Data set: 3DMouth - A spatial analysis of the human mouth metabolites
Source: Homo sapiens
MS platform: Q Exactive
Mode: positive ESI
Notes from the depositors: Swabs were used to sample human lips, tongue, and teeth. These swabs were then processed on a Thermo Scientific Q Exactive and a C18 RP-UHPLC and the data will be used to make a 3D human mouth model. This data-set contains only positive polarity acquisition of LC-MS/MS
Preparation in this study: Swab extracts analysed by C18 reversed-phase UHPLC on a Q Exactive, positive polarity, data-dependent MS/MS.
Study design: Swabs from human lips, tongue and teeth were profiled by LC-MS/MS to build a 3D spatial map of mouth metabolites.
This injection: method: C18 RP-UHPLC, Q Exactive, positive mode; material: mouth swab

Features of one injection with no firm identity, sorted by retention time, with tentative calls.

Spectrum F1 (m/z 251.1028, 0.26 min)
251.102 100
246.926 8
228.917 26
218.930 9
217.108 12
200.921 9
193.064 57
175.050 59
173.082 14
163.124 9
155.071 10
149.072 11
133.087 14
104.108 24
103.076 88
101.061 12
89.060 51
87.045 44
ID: Fragments with one fitting formula: 104.108 C5H14NO+, 89.060 C4H9O2+, 87.045 C4H7O2+. Commonly read as 104.108 (choline), 89.060 (polyethylene glycol unit), though other structures fit. No formula scored well. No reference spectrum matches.

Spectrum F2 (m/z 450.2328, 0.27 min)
435.214 4
434.210 24
433.206 84 C20H33O10+ loss of NH3
433.151 3
433.121 3
390.191 3
389.180 10 C18H29O9+ loss of C2H7NO
261.138 3
217.107 19 C10H17O5+
199.099 2
174.087 2
173.081 20
156.074 9
155.070 100
129.055 4
127.077 3
111.044 13 C6H7O2+
83.050 4 C5H7O+
ID: Likely 1,4,7,14,17,20-hexaoxacyclohexacosane-8,13,21,26-tetrone, O=C1CCCCC(=O)OCCOCCOC(=O)CCCCC(=O)OCCOCCO1 (C20H32O10, [M+NH4]+). Likely class: Carboxylic acids and derivatives. Confidence 0.74.
Ranked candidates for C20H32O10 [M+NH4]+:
0.74 1,4,7,14,17,20-hexaoxacyclohexacosane-8,13,21,26-tetrone, O=C1CCCCC(=O)OCCOCCOC(=O)CCCCC(=O)OCCOCCO1
0.26 none of these

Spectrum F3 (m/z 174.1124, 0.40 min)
174.112 100 C8H16NO3+ (precursor)
165.007 1
158.092 1
151.937 1
146.081 2 C6H12NO3+ loss of C2H4
130.097 1
130.086 1 C6H12NO2+ loss of C2H4O
130.050 1 C5H8NO3+ loss of C3H8
116.071 2 C5H10NO2+ loss of C3H6O
115.100 3
114.092 13 C6H12NO+ loss of C2H4O2
113.964 1
111.044 1 C6H7O2+ loss of C2H9NO
101.079 1
100.991 1
100.076 14 C5H10NO+ loss of C3H6O2
84.960 1
84.045 2 C4H6NO+ loss of C4H10O2
ID: C8H16NO3+; most likely C8H15NO3 as [M+H]+. No structure assigned. Confidence 0.71.
Ranked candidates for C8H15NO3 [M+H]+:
0.12 CC(=O)CC(C)NC(C)C(=O)O
0.88 none of these

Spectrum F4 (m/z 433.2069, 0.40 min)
433.206 34 C20H33O10+ (precursor)
390.183 2
389.180 8 C18H29O9+ loss of C2H4O
261.133 2
218.110 2
217.107 16 C10H17O5+
199.096 2
174.084 2
173.081 22
156.073 10
155.070 100
129.055 5 C6H9O3+
127.075 5 C7H11O2+
113.060 2
111.044 14 C6H7O2+
101.060 2
83.050 7 C5H7O+
ID: Tentatively 1,4,7,14,17,20-hexaoxacyclohexacosane-8,13,21,26-tetrone, O=C1CCCCC(=O)OCCOCCOC(=O)CCCCC(=O)OCCOCCO1 (C20H32O10, [M+H]+). Likely class: Carboxylic acids and derivatives. Confidence 0.67.
Ranked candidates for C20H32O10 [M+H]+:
0.67 1,4,7,14,17,20-hexaoxacyclohexacosane-8,13,21,26-tetrone, O=C1CCCCC(=O)OCCOCCOC(=O)CCCCC(=O)OCCOCCO1
0.33 none of these

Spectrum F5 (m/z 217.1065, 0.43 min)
217.106 93 C10H17O5+ (precursor)
199.096 9 C10H15O4+ loss of H2O
174.084 8
173.081 78
172.952 9
159.065 7 C7H11O4+ loss of C3H6O
156.074 10
155.070 100
129.055 27 C6H9O3+ loss of C4H8O2
127.076 5 C7H11O2+ loss of C3H6O3
118.086 5
116.071 12
114.092 72
111.044 53 C6H7O2+ loss of C4H10O3
101.060 13 C5H9O2+ loss of C5H8O3
89.060 8 C4H9O2+ loss of C6H8O3
85.029 38 C4H5O2+ loss of C6H12O3
83.050 16 C5H7O+ loss of C5H10O4
ID: Best ion formula, uncertain: C10H17O5+. Confidence 0.78.

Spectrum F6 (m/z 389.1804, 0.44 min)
389.180 38 C18H29O9+ (precursor)
345.154 5 C16H25O8+ loss of C2H4O
261.133 3
217.107 19 C10H17O5+ loss of C8H12O4
209.103 7 C8H17O6+ loss of C10H12O3
192.077 8
182.081 6
173.081 31
167.034 9 C8H7O4+
165.054 5 C9H9O3+
156.073 14
155.070 100
149.023 96 C8H5O3+
136.076 4
129.055 6 C6H9O3+
127.075 5 C7H11O2+
111.044 13 C6H7O2+
83.050 7 C5H7O+
ID: Tentatively 1,4,7,14,17-pentaoxacyclotricosane-8,13,18,23-tetrone, O=C1CCCCC(=O)OCCOC(=O)CCCCC(=O)OCCOCCO1 (C18H28O9, [M+H]+). Confidence 0.64.
Ranked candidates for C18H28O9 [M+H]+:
0.64 1,4,7,14,17-pentaoxacyclotricosane-8,13,18,23-tetrone, O=C1CCCCC(=O)OCCOC(=O)CCCCC(=O)OCCOCCO1
0.36 none of these

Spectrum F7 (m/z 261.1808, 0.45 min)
261.181 33 C12H25N2O4+ (precursor)
173.081 3
158.117 17 C8H16NO2+ loss of C4H9NO2
155.070 8
136.061 2
132.102 100 C6H14NO2+ loss of C6H11NO2
115.095 2
114.092 42 C6H12NO+ loss of C6H13NO3
112.076 3
100.076 4 C5H10NO+ loss of C7H15NO3
98.985 8
85.029 4
ID: Best ion formula, uncertain: C12H25N2O4+. Confidence 0.85.

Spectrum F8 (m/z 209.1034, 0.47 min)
209.103 8 C9H13N4O2+ (precursor)
194.100 3
193.097 45
193.080 12
192.077 100 C9H10N3O2+ loss of NH3
175.086 28
175.050 18
160.063 2
149.071 25 C8H9N2O+ loss of CH4N2O
147.055 2
ID: C9H13N4O2+; most likely C9H12N4O2 as [M+H]+. No structure assigned. Confidence 0.72.
Ranked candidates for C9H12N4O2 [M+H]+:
0.41 [3-(carbamoylamino)-4-methylphenyl]urea, Cc1ccc(NC(N)=O)cc1NC(N)=O
0.03 [3-(carbamoylamino)-2-methylphenyl]urea, Cc1c(NC(N)=O)cccc1NC(N)=O
0.56 none of these

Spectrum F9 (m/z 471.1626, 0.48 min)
471.162 100 C20H32KO10+ (precursor)
263.764 1
178.886 1
137.067 1
136.064 13
105.114 1
97.030 3 C5H5O2+
80.876 1
ID: Tentatively 1,4,7,14,17,20-hexaoxacyclohexacosane-8,13,21,26-tetrone, O=C1CCCCC(=O)OCCOCCOC(=O)CCCCC(=O)OCCOCCO1 (C20H32O10, [M+K]+). Likely class: Carboxylic acids and derivatives. This ion alone may not settle the call. Confidence 0.56.

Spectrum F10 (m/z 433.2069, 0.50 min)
433.206 35 C20H33O10+ (precursor)
390.183 2
389.180 8 C18H29O9+ loss of C2H4O
345.154 2
261.133 2
218.110 2
217.107 15 C10H17O5+
199.096 2
174.084 2
173.081 21
156.073 10
155.070 100
129.055 5 C6H9O3+
127.075 4 C7H11O2+
113.060 2
111.044 15 C6H7O2+
83.050 7 C5H7O+
ID: Tentatively 1,4,7,14,17,20-hexaoxacyclohexacosane-8,13,21,26-tetrone, O=C1CCCCC(=O)OCCOCCOC(=O)CCCCC(=O)OCCOCCO1 (C20H32O10, [M+H]+). Likely class: Carboxylic acids and derivatives. Confidence 0.67.
Ranked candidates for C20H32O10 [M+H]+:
0.67 1,4,7,14,17,20-hexaoxacyclohexacosane-8,13,21,26-tetrone, O=C1CCCCC(=O)OCCOCCOC(=O)CCCCC(=O)OCCOCCO1
0.33 none of these

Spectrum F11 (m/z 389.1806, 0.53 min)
389.180 41 C18H29O9+ (precursor)
345.155 5 C16H25O8+ loss of C2H4O
261.134 4
218.111 3
217.107 16 C10H17O5+ loss of C8H12O4
174.084 3
173.081 32
167.034 11 C8H7O4+
156.074 9
155.070 99
149.023 100 C8H5O3+
136.062 7
129.055 6 C6H9O3+
127.075 5 C7H11O2+
113.060 3
111.044 16 C6H7O2+
101.060 4
83.050 10 C5H7O+
ID: Tentatively 1,4,7,14,17-pentaoxacyclotricosane-8,13,18,23-tetrone, O=C1CCCCC(=O)OCCOC(=O)CCCCC(=O)OCCOCCO1 (C18H28O9, [M+H]+). Confidence 0.65.
Ranked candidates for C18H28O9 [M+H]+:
0.65 1,4,7,14,17-pentaoxacyclotricosane-8,13,18,23-tetrone, O=C1CCCCC(=O)OCCOC(=O)CCCCC(=O)OCCOCCO1
0.35 none of these

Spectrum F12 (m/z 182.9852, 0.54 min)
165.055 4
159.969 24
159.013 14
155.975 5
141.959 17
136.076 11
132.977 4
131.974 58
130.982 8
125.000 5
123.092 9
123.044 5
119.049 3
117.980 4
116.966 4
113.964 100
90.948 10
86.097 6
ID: Likely iron adduct ion: FeC5H7N2O2+. Confidence 0.77.

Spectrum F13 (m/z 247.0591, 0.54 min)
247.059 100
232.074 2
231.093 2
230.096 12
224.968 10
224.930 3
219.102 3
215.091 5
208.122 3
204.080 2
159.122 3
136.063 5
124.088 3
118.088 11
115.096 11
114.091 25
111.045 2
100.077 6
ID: Fragments with one fitting formula: 118.088 C5H12NO2+. No formula scored well. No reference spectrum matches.

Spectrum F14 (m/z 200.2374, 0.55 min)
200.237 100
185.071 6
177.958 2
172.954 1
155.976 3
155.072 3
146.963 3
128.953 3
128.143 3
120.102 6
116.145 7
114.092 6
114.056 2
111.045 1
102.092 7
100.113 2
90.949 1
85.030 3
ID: Best ion formula, uncertain: C13H30N+.

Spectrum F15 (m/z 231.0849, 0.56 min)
231.085 100 C9H12N4NaO2+ (precursor)
215.085 4
215.063 1
214.059 6 C9H9N3NaO2+ loss of NH3
210.924 1
208.959 3
188.082 1
173.081 5
171.066 2
144.103 1
116.109 1
86.061 5 C4H8NO+ loss of C5H4N3NaO
85.029 22 C4H5O2+ loss of C5H7N4Na
84.961 1
ID: C9H12N4NaO2+; most likely C9H12N4O2 as [M+Na]+. No structure assigned. This scan alone may not settle the call. Confidence 0.80.

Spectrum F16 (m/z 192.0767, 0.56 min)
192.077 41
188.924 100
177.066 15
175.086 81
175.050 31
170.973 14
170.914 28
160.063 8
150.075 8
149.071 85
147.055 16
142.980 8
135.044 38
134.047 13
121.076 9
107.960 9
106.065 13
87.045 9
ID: C9H10N3O2+; most likely C9H9N3O2 as [M+H]+. No structure assigned.

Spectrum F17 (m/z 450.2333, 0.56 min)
434.210 25
433.206 92 C20H33O10+ loss of NH3
433.150 4
433.126 2
389.180 10 C18H29O9+ loss of C2H7NO
218.113 3
217.107 17 C10H17O5+
174.087 3
173.081 21
156.076 11
155.070 100
136.062 8
127.077 3
111.046 11 C6H7O2+
83.050 5 C5H7O+
ID: Likely 1,4,7,14,17,20-hexaoxacyclohexacosane-8,13,21,26-tetrone, O=C1CCCCC(=O)OCCOCCOC(=O)CCCCC(=O)OCCOCCO1 (C20H32O10, [M+NH4]+). Likely class: Carboxylic acids and derivatives. Confidence 0.74.
Ranked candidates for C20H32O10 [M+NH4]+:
0.74 1,4,7,14,17,20-hexaoxacyclohexacosane-8,13,21,26-tetrone, O=C1CCCCC(=O)OCCOCCOC(=O)CCCCC(=O)OCCOCCO1
0.26 none of these

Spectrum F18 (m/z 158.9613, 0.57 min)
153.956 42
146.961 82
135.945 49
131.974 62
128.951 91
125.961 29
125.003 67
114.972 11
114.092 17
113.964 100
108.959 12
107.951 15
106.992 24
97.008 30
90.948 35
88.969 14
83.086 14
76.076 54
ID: Reads as inorganic or metal-containing ion. Confidence 0.80.

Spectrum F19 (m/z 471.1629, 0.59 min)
471.163 100 C20H32KO10+ (precursor)
374.771 3
336.813 3
217.072 6 C9H13O6+
196.246 3
136.064 23
103.077 5 C5H11O2+
ID: Tentatively 1,4,7,14,17,20-hexaoxacyclohexacosane-8,13,21,26-tetrone, O=C1CCCCC(=O)OCCOCCOC(=O)CCCCC(=O)OCCOCCO1 (C20H32O10, [M+K]+). Likely class: Carboxylic acids and derivatives. This ion alone may not settle the call. Confidence 0.59.

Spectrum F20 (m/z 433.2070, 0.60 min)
433.206 35 C20H33O10+ (precursor)
390.183 2
389.180 8 C18H29O9+ loss of C2H4O
261.133 2
218.110 2
217.107 17 C10H17O5+
199.096 2
173.081 22
156.074 10
155.070 100
129.055 5 C6H9O3+
127.075 4 C7H11O2+
113.060 2
111.044 15 C6H7O2+
83.050 7 C5H7O+
ID: Tentatively 1,4,7,14,17,20-hexaoxacyclohexacosane-8,13,21,26-tetrone, O=C1CCCCC(=O)OCCOCCOC(=O)CCCCC(=O)OCCOCCO1 (C20H32O10, [M+H]+). Likely class: Carboxylic acids and derivatives. Confidence 0.67.
Ranked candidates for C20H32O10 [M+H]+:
0.67 1,4,7,14,17,20-hexaoxacyclohexacosane-8,13,21,26-tetrone, O=C1CCCCC(=O)OCCOCCOC(=O)CCCCC(=O)OCCOCCO1
0.33 none of these

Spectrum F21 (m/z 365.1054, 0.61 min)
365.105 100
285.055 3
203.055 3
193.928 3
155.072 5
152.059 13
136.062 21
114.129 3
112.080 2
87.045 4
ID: Best ion formula, uncertain: C12H22NaO11+. This scan alone may not settle the call.

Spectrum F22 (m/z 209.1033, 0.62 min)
209.103 4 C9H13N4O2+ (precursor)
194.100 3
193.097 57
193.080 12
192.077 100 C9H10N3O2+ loss of NH3
176.090 2
175.086 46
175.050 11
160.063 3
150.074 3
149.071 30 C8H9N2O+ loss of CH4N2O
147.055 4 C8H7N2O+ loss of CH6N2O
134.047 2
106.065 2
ID: C9H13N4O2+; most likely C9H12N4O2 as [M+H]+. No structure assigned. Confidence 0.72.
Ranked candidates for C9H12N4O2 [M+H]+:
0.41 [3-(carbamoylamino)-4-methylphenyl]urea, Cc1ccc(NC(N)=O)cc1NC(N)=O
0.03 [3-(carbamoylamino)-2-methylphenyl]urea, Cc1c(NC(N)=O)cccc1NC(N)=O
0.56 none of these

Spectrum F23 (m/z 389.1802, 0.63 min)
389.180 39 C18H29O9+ (precursor)
345.155 5 C16H25O8+ loss of C2H4O
261.132 4
217.107 18 C10H17O5+ loss of C8H12O4
199.096 3
174.084 3
173.081 31
167.034 10 C8H7O4+
156.074 12
155.070 100
149.023 96 C8H5O3+
136.062 5
129.055 7 C6H9O3+
127.075 4 C7H11O2+
111.044 16 C6H7O2+
101.060 4
83.086 3
83.050 9 C5H7O+
ID: Tentatively 1,4,7,14,17-pentaoxacyclotricosane-8,13,18,23-tetrone, O=C1CCCCC(=O)OCCOC(=O)CCCCC(=O)OCCOCCO1 (C18H28O9, [M+H]+). Confidence 0.65.
Ranked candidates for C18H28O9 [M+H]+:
0.65 1,4,7,14,17-pentaoxacyclotricosane-8,13,18,23-tetrone, O=C1CCCCC(=O)OCCOC(=O)CCCCC(=O)OCCOCCO1
0.35 none of these

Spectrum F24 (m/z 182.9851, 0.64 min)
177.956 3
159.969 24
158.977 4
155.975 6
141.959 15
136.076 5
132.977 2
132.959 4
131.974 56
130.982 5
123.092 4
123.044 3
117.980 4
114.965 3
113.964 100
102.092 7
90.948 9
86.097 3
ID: Reads as inorganic or metal-containing ion. Confidence 0.80.

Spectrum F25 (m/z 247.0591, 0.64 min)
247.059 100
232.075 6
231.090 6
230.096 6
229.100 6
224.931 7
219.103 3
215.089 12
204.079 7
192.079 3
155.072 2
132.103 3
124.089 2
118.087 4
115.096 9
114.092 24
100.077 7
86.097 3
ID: Best ion formula, uncertain: C9H12KN4O2+. This ion alone may not settle the call.
